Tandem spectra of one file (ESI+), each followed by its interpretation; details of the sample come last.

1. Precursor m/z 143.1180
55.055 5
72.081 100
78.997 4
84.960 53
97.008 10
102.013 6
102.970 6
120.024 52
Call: The ion is C7H15N2O+. Possibly formed in the source. Some main peaks are unassigned, so the spectrum may be mixed. RT 153 s.

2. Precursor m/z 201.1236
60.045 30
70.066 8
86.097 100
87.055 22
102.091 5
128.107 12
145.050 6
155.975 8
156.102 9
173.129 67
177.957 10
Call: Likely formula C9H16N2O3 ([M+H]+, ion C9H17N2O3+). Likely class: Carboxylic acids and derivatives. RT 157 s.
Peak assignments: 173.129 C8H17N2O2+ (CO lost); 156.102 C8H14NO2+ (CH3NO lost); 128.107 C7H14NO+ (C2H3NO2 lost); 102.091 C5H12NO+ (C4H5NO2 lost); 87.055 C3H7N2O+; 86.097 C5H12N+; 70.066 C4H8N+; 60.045 C2H6NO+
Candidates for C9H16N2O3 [M+H]+, with the chance of each: Cyclo-(Ile-Ser), CCC(C)C1NC(=O)C(CO)NC1=O: 0.29; CC(C)CC1N=C(O)C(CO)N=C1O: 0.19; other: 0.52

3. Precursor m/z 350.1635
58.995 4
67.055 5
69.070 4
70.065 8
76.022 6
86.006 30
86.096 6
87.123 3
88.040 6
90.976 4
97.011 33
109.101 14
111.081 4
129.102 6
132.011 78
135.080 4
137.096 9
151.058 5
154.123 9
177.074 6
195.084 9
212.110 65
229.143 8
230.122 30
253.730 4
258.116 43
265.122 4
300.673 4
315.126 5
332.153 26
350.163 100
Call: Likely formula C15H27NO6S ([M+H]+, ion C15H28NO6S+). RT 165 s.
Peak assignments: 350.163 C15H28NO6S+ precursor; 332.153 C15H26NO5S+ (H2O lost); 315.126 C15H23O5S+ (H2O + NH3 lost); 258.116 C12H20NO3S+ (C3H8O3 lost); 230.122 C11H20NO2S+; 229.143 C12H21O4+; 212.110 C11H18NOS+; 177.074 C11H13S+; 154.123 C9H16NO+; 151.058 C9H11S+; 137.096 C9H13O+; 135.080 C9H11O+; 132.011 C4H6NO2S+; 111.081 C7H11O+; 109.101 C8H13+; 97.011 C5H5S+; 88.040 C3H6NO2+; 86.096 C5H12N+; 86.006 C3H4NS+; 76.022 C2H6NS+; 70.065 C4H8N+; 69.070 C5H9+; 67.055 C5H7+; 58.995 C2H3S+
Candidates for C15H27NO6S [M+H]+, with the chance of each: O=C(CCCCCCCC1NC(C(=O)O)CS1)OCC(O)CO (in silico): 0.21; other: 0.79

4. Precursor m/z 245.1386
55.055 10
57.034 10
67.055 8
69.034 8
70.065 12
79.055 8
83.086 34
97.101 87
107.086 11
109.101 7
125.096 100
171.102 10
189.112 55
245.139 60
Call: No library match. No confident formula. Precursor loses C6H10O5 to 83.086. Small ions: 171.102 C9H15O3+, 125.096 C8H13O+, 109.101 C8H13+, 107.086 C8H11+, 97.101 C7H13+, 83.086 C6H11+, 79.055 C6H7+, 70.065 C4H8N+, 69.034 C4H5O+, 57.034 C3H5O+, 55.055 C4H7+. RT 187 s.

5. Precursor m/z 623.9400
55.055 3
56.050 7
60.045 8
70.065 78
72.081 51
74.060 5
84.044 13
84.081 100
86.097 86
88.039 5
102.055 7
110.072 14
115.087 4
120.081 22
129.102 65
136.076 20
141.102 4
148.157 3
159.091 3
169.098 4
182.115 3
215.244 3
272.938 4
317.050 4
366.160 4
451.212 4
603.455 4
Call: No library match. No confident formula. Small ions: 136.076 C8H10NO+, 129.102 C6H13N2O+, 120.081 C8H10N+, 110.072 C5H8N3+, 102.055 C4H8NO2+, 88.039 C3H6NO2+, 86.097 C5H12N+, 84.081 C5H10N+, 84.044 C4H6NO+, 72.081 C4H10N+, 70.065 C4H8N+, 60.045 C2H6NO+, 56.050 C3H6N+. Possible markers: 136.076 (tyrosine immonium), 120.081 (phenylalanine immonium), 86.097 (leucine or isoleucine immonium). RT 218 s.

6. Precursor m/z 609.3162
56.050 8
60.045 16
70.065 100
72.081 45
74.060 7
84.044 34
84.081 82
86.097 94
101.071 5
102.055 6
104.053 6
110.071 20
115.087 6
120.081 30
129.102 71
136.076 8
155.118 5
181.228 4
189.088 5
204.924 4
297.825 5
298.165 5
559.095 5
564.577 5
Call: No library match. Candidate ion formulas, none certain: C34H45N2O8+ 0.16. Small ions: 136.076 C8H10NO+, 129.102 C6H13N2O+, 120.081 C8H10N+, 115.087 C5H11N2O+, 110.071 C5H8N3+, 102.055 C4H8NO2+, 86.097 C5H12N+, 84.081 C5H10N+, 84.044 C4H6NO+, 74.060 C3H8NO+, 72.081 C4H10N+, 70.065 C4H8N+, 60.045 C2H6NO+, 56.050 C3H6N+. Possible markers: 120.081 (phenylalanine immonium), 110.071 (histidine immonium), 86.097 (leucine or isoleucine immonium). RT 219 s.

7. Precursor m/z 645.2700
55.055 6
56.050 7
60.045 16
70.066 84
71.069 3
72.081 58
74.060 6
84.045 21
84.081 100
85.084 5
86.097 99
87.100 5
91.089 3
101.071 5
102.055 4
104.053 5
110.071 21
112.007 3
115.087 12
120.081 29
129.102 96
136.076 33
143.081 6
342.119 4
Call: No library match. Candidate ion formulas, none certain: C38H37N4O6+ 0.09. Small ions: 143.081 C6H11N2O2+, 136.076 C8H10NO+, 129.102 C6H13N2O+, 120.081 C8H10N+, 115.087 C5H11N2O+, 110.071 C5H8N3+, 101.071 C4H9N2O+, 86.097 C5H12N+, 84.081 C5H10N+, 84.045 C4H6NO+, 74.060 C3H8NO+, 72.081 C4H10N+, 70.066 C4H8N+, 60.045 C2H6NO+, 56.050 C3H6N+, 55.055 C4H7+. Possible markers: 136.076 (tyrosine immonium), 120.081 (phenylalanine immonium), 110.071 (histidine immonium). RT 222 s.

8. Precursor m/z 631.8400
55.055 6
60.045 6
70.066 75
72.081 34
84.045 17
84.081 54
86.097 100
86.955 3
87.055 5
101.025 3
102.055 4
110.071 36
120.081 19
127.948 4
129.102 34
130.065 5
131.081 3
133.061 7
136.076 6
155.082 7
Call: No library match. No confident formula. Small ions: 136.076 C8H10NO+, 130.065 C9H8N+, 129.102 C6H13N2O+, 120.081 C8H10N+, 110.071 C5H8N3+, 86.097 C5H12N+, 84.081 C5H10N+, 84.045 C4H6NO+, 72.081 C4H10N+, 70.066 C4H8N+, 60.045 C2H6NO+, 55.055 C4H7+. Possible markers: 120.081 (phenylalanine immonium), 110.071 (histidine immonium), 86.097 (leucine or isoleucine immonium). RT 223 s.

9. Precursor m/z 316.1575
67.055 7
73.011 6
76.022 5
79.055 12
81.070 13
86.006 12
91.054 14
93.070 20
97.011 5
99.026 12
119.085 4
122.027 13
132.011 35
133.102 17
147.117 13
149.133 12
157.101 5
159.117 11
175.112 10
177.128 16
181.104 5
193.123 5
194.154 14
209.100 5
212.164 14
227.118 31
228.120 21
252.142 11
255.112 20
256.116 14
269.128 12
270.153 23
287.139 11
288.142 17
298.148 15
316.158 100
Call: Likely formula C15H25NO4S ([M+H]+, ion C15H26NO4S+). Likely class: Carboxylic acids and derivatives. This scan alone may not settle the call. RT 224 s.
Peak assignments: 316.158 C15H26NO4S+ precursor; 298.148 C15H24NO3S+ (H2O lost); 270.153 C14H24NO2S+ (CH2O2 lost); 252.142 C14H22NOS+ (CH2O2 + H2O lost); 212.164 C12H22NO2+; 209.100 C12H17OS+; 194.154 C12H20NO+; 193.123 C12H17O2+; 181.104 C11H17S+; 177.128 C12H17O+; 175.112 C12H15O+; 159.117 C12H15+; 157.101 C12H13+; 149.133 C11H17+; 147.117 C11H15+; 133.102 C10H13+; 132.011 C4H6NO2S+; 122.027 C3H8NO2S+; 119.085 C9H11+; 99.026 C5H7S+; 97.011 C5H5S+; 93.070 C7H9+; 91.054 C7H7+; 86.006 C3H4NS+; 81.070 C6H9+; 79.055 C6H7+; 76.022 C2H6NS+; 73.011 C3H5S+; 67.055 C5H7+

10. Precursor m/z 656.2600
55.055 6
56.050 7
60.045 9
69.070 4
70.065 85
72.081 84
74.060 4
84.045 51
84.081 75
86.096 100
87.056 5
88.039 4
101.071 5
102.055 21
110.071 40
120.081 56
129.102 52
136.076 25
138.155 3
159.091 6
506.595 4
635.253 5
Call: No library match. Candidate ion formulas, none certain: C36H38N3O9+ 0.19. Small ions: 136.076 C8H10NO+, 129.102 C6H13N2O+, 120.081 C8H10N+, 110.071 C5H8N3+, 102.055 C4H8NO2+, 86.096 C5H12N+, 84.081 C5H10N+, 84.045 C4H6NO+, 72.081 C4H10N+, 70.065 C4H8N+, 60.045 C2H6NO+, 56.050 C3H6N+. Possible markers: 136.076 (tyrosine immonium), 120.081 (phenylalanine immonium), 110.071 (histidine immonium). RT 234 s.

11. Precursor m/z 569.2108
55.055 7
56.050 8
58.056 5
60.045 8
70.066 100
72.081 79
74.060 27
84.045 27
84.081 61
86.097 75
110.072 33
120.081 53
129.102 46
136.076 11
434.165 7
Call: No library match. No confident formula. Small ions: 136.076 C8H10NO+, 129.102 C6H13N2O+, 120.081 C8H10N+, 110.072 C5H8N3+, 86.097 C5H12N+, 84.081 C5H10N+, 84.045 C4H6NO+, 74.060 C3H8NO+, 72.081 C4H10N+, 70.066 C4H8N+, 60.045 C2H6NO+, 56.050 C3H6N+, 55.055 C4H7+. Possible markers: 120.081 (phenylalanine immonium), 110.072 (histidine immonium), 86.097 (leucine or isoleucine immonium). RT 239 s.

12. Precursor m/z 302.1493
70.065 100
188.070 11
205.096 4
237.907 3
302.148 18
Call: Likely prolyltryptophan, O=C(O)C(Cc1c[nH]c2ccccc12)NC(=O)C1CCCN1 or a close isomer (C16H19N3O3, [M+H]+). Likely class: Carboxylic acids and derivatives. RT 251 s.
Peak assignments: 302.148 C16H20N3O3+ precursor; 188.070 C11H10NO2+; 70.065 C4H8N+
Candidates for C16H19N3O3 [M+H]+, with the chance of each: prolyltryptophan, O=C(O)C(Cc1c[nH]c2ccccc12)NC(=O)C1CCCN1: 0.76; other: 0.24

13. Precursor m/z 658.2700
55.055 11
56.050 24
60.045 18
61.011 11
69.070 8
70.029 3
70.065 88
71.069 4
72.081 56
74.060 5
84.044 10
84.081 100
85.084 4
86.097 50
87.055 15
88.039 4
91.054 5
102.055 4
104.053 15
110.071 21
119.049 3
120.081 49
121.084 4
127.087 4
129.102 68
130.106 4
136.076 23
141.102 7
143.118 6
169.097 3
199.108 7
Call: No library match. No confident formula. Small ions: 143.118 C7H15N2O+, 141.102 C7H13N2O+, 136.076 C8H10NO+, 129.102 C6H13N2O+, 120.081 C8H10N+, 110.071 C5H8N3+, 91.054 C7H7+, 87.055 C3H7N2O+, 86.097 C5H12N+, 84.081 C5H10N+, 84.044 C4H6NO+, 74.060 C3H8NO+, 72.081 C4H10N+, 70.065 C4H8N+, 69.070 C5H9+, 60.045 C2H6NO+, 56.050 C3H6N+, 55.055 C4H7+. Possible markers: 136.076 (tyrosine immonium), 120.081 (phenylalanine immonium), 110.071 (histidine immonium). RT 253 s.

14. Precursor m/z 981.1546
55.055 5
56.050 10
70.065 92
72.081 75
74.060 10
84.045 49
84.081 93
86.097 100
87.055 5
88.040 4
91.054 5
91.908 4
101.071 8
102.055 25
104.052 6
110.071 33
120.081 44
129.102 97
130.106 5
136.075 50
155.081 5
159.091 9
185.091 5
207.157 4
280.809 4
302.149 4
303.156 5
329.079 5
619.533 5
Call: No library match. No confident formula. Small ions: 159.091 C10H11N2+, 136.075 C8H10NO+, 129.102 C6H13N2O+, 120.081 C8H10N+, 110.071 C5H8N3+, 102.055 C4H8NO2+, 101.071 C4H9N2O+, 91.054 C7H7+, 86.097 C5H12N+, 84.081 C5H10N+, 84.045 C4H6NO+, 74.060 C3H8NO+, 72.081 C4H10N+, 70.065 C4H8N+, 56.050 C3H6N+. Possible markers: 136.075 (tyrosine immonium), 120.081 (phenylalanine immonium), 110.071 (histidine immonium). RT 255 s.

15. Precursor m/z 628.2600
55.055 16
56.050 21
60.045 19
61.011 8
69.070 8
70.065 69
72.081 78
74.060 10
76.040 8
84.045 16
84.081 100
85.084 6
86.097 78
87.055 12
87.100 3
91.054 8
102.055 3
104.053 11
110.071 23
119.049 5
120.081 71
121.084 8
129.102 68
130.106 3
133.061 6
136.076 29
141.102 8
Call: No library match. No confident formula. Small ions: 141.102 C7H13N2O+, 136.076 C8H10NO+, 129.102 C6H13N2O+, 120.081 C8H10N+, 110.071 C5H8N3+, 91.054 C7H7+, 87.055 C3H7N2O+, 86.097 C5H12N+, 84.081 C5H10N+, 84.045 C4H6NO+, 76.040 C2H6NO2+, 74.060 C3H8NO+, 72.081 C4H10N+, 70.065 C4H8N+, 69.070 C5H9+, 60.045 C2H6NO+, 56.050 C3H6N+, 55.055 C4H7+. Possible markers: 136.076 (tyrosine immonium), 120.081 (phenylalanine immonium), 110.071 (histidine immonium). RT 256 s.

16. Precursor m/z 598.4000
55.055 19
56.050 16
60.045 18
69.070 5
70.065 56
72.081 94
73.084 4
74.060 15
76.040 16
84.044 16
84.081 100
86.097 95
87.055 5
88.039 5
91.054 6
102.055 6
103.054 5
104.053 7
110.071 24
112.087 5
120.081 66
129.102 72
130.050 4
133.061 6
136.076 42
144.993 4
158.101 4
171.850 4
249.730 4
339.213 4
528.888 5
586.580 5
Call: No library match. No confident formula. Small ions: 136.076 C8H10NO+, 129.102 C6H13N2O+, 120.081 C8H10N+, 110.071 C5H8N3+, 102.055 C4H8NO2+, 91.054 C7H7+, 87.055 C3H7N2O+, 86.097 C5H12N+, 84.081 C5H10N+, 84.044 C4H6NO+, 76.040 C2H6NO2+, 74.060 C3H8NO+, 72.081 C4H10N+, 70.065 C4H8N+, 60.045 C2H6NO+, 56.050 C3H6N+, 55.055 C4H7+. Possible markers: 136.076 (tyrosine immonium), 120.081 (phenylalanine immonium), 110.071 (histidine immonium). RT 256 s.

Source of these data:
Source: Mus musculus
Mass spectrometer: Q Exactive
Preparation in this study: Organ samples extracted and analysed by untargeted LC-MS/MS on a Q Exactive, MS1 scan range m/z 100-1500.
Sample metadata: sex: female; material: spleen
Data set: ABX 3D Mouse Plates 22-28
